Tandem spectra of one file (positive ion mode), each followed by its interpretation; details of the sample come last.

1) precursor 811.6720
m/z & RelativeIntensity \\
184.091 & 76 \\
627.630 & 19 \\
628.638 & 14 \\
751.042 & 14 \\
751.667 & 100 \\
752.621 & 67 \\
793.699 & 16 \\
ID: Best ion formula, uncertain: C47H92N2O6P+. This scan alone may not settle the call. Estimated probability 0.69. Retention 22.6 min.

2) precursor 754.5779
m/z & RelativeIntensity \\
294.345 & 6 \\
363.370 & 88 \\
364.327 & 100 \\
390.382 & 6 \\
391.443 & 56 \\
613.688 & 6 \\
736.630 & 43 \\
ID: Ion formula C43H81NO7P+; adduct and structure open. This scan alone may not settle the call. Much of the strong signal is not assigned to this ion. Retention 22.6 min.

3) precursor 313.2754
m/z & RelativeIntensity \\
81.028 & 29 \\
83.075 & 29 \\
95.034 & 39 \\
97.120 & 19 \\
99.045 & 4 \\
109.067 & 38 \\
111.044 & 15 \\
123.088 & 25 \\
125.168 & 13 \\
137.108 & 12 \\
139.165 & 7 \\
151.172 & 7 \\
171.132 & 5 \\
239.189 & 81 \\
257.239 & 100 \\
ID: Ion formula C19H37O3+; adduct and structure open. This scan alone may not settle the call. Much of the strong signal is not assigned to this ion. Retention 22.8 min.

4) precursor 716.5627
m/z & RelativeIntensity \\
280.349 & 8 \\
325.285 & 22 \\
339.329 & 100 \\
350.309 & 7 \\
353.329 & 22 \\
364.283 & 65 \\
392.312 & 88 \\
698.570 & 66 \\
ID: Ion formula C40H79NO7P+; adduct and structure open. This scan alone may not settle the call. Retention 22.6 min.

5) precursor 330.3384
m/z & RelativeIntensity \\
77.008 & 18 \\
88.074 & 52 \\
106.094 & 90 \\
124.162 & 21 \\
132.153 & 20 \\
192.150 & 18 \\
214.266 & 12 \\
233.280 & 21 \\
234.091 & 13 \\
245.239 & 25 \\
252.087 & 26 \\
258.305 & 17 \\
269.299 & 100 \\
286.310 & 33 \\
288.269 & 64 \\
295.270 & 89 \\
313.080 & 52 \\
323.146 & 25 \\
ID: Best ion formula, uncertain: C20H44NO2+. Much of the strong signal is not assigned to this ion. Retention 22.7 min.

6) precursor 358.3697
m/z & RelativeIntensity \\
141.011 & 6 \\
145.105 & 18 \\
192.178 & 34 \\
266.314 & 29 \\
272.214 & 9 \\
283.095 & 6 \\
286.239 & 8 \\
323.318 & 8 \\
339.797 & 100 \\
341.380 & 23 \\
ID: Best ion formula, uncertain: C22H48NO2+. Much of the strong signal is not assigned to this ion. Retention 22.8 min.

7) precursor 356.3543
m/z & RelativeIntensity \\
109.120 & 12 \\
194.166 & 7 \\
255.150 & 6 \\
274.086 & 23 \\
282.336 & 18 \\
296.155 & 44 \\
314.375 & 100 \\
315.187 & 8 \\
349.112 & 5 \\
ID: Best ion formula, uncertain: C22H46NO2+. Much of the strong signal is not assigned to this ion. Retention 22.8 min.

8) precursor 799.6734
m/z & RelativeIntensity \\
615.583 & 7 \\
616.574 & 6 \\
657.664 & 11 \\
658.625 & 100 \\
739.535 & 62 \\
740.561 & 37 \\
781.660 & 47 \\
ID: Best ion formula, uncertain: C46H92N2O6P+. This scan alone may not settle the call. Retention 22.8 min.

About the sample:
Sample origin: Homo sapiens
Instrument: LTQ Orbitrap Velos
Study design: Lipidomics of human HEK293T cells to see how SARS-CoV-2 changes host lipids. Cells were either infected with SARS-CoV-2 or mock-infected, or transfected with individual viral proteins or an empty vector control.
Material: cells
Strain: HEK293T
Treatment: viral protein NSP7 plasmid
Time: 48 h
Dataset: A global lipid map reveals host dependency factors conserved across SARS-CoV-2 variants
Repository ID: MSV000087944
